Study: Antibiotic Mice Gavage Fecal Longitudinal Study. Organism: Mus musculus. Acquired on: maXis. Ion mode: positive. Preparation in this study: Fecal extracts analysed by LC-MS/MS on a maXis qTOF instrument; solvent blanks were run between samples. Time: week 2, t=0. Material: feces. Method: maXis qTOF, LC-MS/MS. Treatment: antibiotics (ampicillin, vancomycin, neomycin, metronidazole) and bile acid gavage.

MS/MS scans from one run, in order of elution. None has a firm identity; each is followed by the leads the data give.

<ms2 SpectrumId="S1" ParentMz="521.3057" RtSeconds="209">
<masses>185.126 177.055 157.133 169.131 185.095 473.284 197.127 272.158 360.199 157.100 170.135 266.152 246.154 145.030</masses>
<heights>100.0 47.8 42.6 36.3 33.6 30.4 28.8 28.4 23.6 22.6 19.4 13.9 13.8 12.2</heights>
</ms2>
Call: Fragments with one fitting formula: 157.133 C8H17N2O+, 157.100 C12H13+.

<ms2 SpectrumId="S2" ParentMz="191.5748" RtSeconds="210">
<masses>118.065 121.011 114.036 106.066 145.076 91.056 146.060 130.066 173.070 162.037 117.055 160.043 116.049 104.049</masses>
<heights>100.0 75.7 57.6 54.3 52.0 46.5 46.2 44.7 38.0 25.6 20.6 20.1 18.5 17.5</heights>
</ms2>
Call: Unassigned.

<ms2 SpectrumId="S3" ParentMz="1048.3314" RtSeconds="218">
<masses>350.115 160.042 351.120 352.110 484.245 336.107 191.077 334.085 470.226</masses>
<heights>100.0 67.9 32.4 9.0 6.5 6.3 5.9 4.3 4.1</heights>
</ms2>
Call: [M+H]+ of C48H57N9O12S3; a weak lead is CC1(C)SC(C(NC(=O)C(N)c2ccccc2)C(=O)NC(C(=O)NC(C(=O)NC(C(=O)NC2C(=O)N3C2SC(C)(C)C3C(=O)O)c2ccccc2)C2NC(C(=O)O)C(C)(C)S2)c2ccccc2)NC1C(=O)O or something close to it. Confidence 0.66.
Peaks: 160.042 = C6H10NO2S+; 191.077 = C5H11N4O4+
Possible structures for C48H57N9O12S3 [M+H]+ (probability): CC1(C)SC(C(NC(=O)C(N)c2ccccc2)C(=O)NC(C(=O)NC(C(=O)NC(C(=O)NC2C(=O)N3C2SC(C)(C)C3C(=O)O)c2ccccc2)C2NC(C(=O)O)C(C)(C)S2)c2ccccc2)NC1C(=O)O 66%; something else 34%

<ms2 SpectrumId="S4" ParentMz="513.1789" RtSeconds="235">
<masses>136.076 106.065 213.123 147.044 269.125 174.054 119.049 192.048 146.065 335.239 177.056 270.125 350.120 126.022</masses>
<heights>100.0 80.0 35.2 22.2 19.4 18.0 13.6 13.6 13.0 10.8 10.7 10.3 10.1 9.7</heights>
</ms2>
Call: Fragments with one fitting formula: 106.065 C7H8N+.

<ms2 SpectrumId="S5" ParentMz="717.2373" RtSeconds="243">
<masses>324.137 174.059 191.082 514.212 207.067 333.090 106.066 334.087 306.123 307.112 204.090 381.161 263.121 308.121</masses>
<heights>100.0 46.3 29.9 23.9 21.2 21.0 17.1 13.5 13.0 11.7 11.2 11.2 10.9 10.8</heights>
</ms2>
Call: Best ion formula, uncertain: C32H41N6O9S2+. Confidence 0.83.
Peaks: 106.066 = C7H8N+; 174.059 = C7H12NO2S+; 191.082 = C10H11N2O2+; 204.090 = C6H14N5OS+
Possible structures for C32H40N6O9S2 [M+H]+ (probability): CC1(C)SC(CN(C(=O)O)C(=O)C(NC(=O)C(NC(=O)C(N)c2ccccc2)C2NC(C(=O)O)C(C)(C)S2)c2ccccc2)NC1C(=O)O 23%; CC1(C)SC(C(NC(=O)C(NC(=O)C(NC(=O)C(N)c2ccccc2)C2NC(C(=O)O)C(C)(C)S2)c2ccccc2)C(=O)O)NC1C(=O)O 8%; something else 69%

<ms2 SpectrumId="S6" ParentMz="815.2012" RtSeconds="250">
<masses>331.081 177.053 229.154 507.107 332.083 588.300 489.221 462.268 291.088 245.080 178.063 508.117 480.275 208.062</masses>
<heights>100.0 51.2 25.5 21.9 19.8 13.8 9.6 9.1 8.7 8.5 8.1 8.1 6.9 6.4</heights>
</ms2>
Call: Ion C38H39O20+, likely [M+H]+ of C38H38O20; structure open. Confidence 0.76.
Peaks: 177.053 = C10H9O3+; 245.080 = C14H13O4+; 331.081 = C17H15O7+
Possible structures for C38H38O20 [M+H]+ (probability): COc1cc(-c2cc(=O)c3c(O)cc(OC4OC(C(=O)O)C(O)C(O)C4OC4OC(COC(=O)C=Cc5ccc(O)cc5)C(O)C(O)C4O)cc3o2)cc(OC)c1O 16%; something else 84%

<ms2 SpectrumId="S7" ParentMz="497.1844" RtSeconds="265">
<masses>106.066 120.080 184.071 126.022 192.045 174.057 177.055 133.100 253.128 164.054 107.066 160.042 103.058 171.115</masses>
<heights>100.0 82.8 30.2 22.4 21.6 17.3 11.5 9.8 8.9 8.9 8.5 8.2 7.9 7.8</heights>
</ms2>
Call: Fragments with one fitting formula: 171.115 C13H15+, 120.080 C8H10N+.

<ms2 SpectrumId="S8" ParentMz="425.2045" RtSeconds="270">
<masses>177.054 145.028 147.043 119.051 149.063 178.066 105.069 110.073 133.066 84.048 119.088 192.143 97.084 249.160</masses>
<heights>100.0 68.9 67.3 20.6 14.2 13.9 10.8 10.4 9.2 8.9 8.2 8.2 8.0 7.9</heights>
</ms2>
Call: Best ion formula, uncertain: C24H29N2O5+. Confidence 0.54.
Peaks: 105.069 = C8H9+; 145.028 = C9H5O2+; 147.043 = C9H7O2+; 177.054 = C10H9O3+

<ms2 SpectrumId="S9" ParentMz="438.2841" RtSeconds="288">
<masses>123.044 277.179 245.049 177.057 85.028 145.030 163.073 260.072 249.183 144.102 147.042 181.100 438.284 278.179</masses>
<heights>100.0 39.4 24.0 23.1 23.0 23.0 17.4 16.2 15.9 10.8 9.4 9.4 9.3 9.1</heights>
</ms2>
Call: Best ion formula, uncertain: C24H40NO6+. Confidence 0.61.
Peaks: 85.028 = C4H5O2+; 123.044 = C7H7O2+; 177.057 = C13H7N+•; 181.100 = C14H13+; 249.183 = C16H25O2+; 277.179 = C17H25O3+; 438.284 = precursor

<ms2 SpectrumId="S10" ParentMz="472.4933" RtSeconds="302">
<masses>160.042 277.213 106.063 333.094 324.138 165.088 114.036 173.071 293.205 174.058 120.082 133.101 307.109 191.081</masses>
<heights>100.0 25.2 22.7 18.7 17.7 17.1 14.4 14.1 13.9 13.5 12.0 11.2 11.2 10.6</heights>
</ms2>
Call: Fragments with one fitting formula: 133.101 C10H13+.

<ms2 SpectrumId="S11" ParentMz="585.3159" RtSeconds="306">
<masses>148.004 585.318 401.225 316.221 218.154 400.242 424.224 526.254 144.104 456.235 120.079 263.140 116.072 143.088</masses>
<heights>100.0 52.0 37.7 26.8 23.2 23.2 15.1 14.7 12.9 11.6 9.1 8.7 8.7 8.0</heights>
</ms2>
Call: Best ion formula, uncertain: C27H50N2NaO8S+. This ion alone may not settle the call. Confidence 0.70.
Peaks: 143.088 = C8H15S+; 148.004 = C2H7NNaO3S+; 218.154 = C14H20NO+; 316.221 = C21H32S+•; 526.254 = C25H43NaO8S+•; 585.318 = precursor

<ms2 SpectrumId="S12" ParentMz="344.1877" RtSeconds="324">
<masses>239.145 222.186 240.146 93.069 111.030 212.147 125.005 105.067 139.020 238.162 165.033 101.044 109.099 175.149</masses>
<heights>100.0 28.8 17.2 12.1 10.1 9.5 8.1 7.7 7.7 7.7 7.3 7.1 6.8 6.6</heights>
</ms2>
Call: Tentative formulas, best first: C17H30NO4S+ 0.15. Fragments with one fitting formula: 93.069 C7H9+.

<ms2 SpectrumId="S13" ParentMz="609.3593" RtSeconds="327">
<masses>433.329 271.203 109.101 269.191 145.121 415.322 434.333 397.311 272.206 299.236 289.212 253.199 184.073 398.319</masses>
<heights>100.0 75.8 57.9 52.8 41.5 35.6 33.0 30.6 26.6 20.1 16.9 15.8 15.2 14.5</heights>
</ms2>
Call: Ion C33H53O10+, likely [M+H]+ of C33H52O10; structure open. Class: Steroids and steroid derivatives. Confidence 0.78.
Peaks: 109.101 = C8H13+; 145.121 = C8H17O2+; 184.073 = C9H12O4+•; 271.203 = C19H27O+; 299.236 = C21H31O+; 397.311 = C27H41O2+; 433.329 = C27H45O4+

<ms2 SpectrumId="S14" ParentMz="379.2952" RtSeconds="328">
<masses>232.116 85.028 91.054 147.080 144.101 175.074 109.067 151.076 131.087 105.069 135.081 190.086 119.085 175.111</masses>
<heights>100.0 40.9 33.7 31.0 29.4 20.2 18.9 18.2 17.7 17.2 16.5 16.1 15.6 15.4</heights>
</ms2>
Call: Best ion formula, uncertain: C22H39N2O3+. This ion alone may not settle the call.

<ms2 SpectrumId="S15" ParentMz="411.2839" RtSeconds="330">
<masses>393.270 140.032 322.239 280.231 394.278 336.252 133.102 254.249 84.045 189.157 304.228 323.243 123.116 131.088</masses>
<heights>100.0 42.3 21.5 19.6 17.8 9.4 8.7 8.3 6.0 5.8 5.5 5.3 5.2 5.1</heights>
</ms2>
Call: Ion formula C22H39N2O5+; adduct and structure open. This scan alone may not settle the call.

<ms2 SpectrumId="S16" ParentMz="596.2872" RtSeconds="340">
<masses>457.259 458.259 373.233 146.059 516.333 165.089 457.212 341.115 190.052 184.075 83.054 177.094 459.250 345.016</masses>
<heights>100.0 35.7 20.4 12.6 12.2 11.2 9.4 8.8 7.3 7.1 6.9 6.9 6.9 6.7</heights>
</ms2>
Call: Ion C28H47NNaO9S+, likely [M+Na]+ of C28H47NO9S; structure open. This ion alone may not settle the call. Confidence 0.85.
Peaks: 146.059 = C9H8NO+; 165.089 = C8H14NaO2+; 177.094 = C8H17O2S+; 184.075 = C12H10NO+; 190.052 = C7H12NO3S+; 373.233 = C21H34NaO4+; 459.250 = C25H40NaO4S+

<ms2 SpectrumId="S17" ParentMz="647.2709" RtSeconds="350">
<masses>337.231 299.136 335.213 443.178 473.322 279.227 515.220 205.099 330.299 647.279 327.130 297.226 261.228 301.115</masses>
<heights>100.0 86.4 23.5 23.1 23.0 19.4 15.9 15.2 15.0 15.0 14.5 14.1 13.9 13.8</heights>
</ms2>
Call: Unassigned.

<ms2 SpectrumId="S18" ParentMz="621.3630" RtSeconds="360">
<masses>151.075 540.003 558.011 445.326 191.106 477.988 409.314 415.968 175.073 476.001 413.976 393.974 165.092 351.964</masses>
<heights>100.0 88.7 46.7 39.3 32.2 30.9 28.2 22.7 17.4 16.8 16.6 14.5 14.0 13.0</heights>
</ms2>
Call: Ion formula C34H53O10+; adduct and structure open. This scan alone may not settle the call. Much of the strong signal is not assigned to this ion.

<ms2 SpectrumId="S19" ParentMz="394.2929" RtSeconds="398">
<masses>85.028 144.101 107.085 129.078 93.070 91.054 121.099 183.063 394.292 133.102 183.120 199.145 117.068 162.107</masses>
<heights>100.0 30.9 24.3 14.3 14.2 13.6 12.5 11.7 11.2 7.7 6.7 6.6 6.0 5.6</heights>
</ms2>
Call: Best ion formula, uncertain: C23H40NO4+. Confidence 0.56.
Peaks: 85.028 = C4H5O2+; 91.054 = C7H7+; 93.070 = C7H9+; 107.085 = C8H11+; 144.101 = C7H14NO2+; 394.292 = precursor

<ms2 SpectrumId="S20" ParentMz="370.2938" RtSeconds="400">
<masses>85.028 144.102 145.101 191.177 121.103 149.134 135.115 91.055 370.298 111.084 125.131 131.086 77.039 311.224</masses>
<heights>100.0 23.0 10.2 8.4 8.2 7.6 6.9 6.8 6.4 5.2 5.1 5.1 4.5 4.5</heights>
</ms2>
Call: Ion formula C21H40NO4+; adduct and structure open. This scan alone may not settle the call. Confidence 0.97.
Peaks: 85.028 = C4H5O2+; 125.131 = C9H17+; 131.086 = C10H11+; 135.115 = C10H15+; 144.102 = C7H14NO2+; 145.101 = C11H13+; 370.298 = precursor

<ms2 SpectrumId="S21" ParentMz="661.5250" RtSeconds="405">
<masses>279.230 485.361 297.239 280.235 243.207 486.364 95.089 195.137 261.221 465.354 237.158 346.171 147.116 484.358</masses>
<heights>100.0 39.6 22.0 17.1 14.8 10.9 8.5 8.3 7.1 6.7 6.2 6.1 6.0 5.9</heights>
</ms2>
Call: Fragments with one fitting formula: 147.116 C11H15+.

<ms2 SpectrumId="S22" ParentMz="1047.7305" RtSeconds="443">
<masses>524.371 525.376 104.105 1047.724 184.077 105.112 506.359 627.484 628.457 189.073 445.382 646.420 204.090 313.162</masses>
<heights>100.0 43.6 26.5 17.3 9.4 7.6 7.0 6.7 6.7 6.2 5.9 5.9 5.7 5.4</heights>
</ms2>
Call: Ion formula C52H109N2O14P2+; adduct and structure open. Much of the strong signal is not assigned to this ion.

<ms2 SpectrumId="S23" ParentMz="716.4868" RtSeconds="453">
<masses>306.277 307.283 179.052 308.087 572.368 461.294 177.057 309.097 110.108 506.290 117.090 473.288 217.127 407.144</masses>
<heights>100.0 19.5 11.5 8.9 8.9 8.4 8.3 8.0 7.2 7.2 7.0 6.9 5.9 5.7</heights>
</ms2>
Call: Best ion formula, uncertain: C38H71NO9P+. This scan alone may not settle the call. Confidence 0.69.
Peaks: 117.090 = C6H13O2+; 306.277 = C20H36NO+; 308.087 = C11H19NO7P+; 407.144 = C17H28O9P+; 572.368 = C30H55NO7P+

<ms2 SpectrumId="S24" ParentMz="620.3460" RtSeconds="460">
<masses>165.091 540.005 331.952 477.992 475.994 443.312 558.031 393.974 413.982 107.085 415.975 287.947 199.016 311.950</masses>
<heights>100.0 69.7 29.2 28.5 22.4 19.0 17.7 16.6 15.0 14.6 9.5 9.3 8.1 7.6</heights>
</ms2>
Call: Fragments with one fitting formula: 107.085 C8H11+.

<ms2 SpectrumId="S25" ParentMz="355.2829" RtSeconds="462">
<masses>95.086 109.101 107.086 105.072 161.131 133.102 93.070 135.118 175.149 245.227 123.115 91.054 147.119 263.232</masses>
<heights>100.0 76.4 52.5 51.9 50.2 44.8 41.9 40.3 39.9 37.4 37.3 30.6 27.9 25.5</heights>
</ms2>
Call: Ion formula C21H39O4+; adduct and structure open. This scan alone may not settle the call.

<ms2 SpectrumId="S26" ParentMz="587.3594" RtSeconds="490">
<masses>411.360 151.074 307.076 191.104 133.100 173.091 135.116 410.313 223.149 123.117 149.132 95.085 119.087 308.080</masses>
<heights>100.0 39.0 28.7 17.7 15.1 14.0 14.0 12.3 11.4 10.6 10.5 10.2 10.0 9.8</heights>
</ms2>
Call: Fragments with one fitting formula: 173.091 C7H13N2O3+, 149.132 C11H17+, 135.116 C10H15+, 133.100 C10H13+, 95.085 C7H11+.

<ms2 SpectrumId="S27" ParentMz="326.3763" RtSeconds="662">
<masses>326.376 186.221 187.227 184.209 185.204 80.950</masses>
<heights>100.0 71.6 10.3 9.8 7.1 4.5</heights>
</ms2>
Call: [M]+ of C22H48N; a weak lead is Didecyl-dimethylammonium, CCCCCCCCCC[N+](C)(C)CCCCCCCCCC or something close to it. Class: Organonitrogen compounds. Confidence 0.58.
Peaks: 186.221 = C12H28N+; 326.376 = precursor
Possible structures for C22H48N [M]+ (probability): Didecyl-dimethylammonium, CCCCCCCCCC[N+](C)(C)CCCCCCCCCC 58%; something else 42%
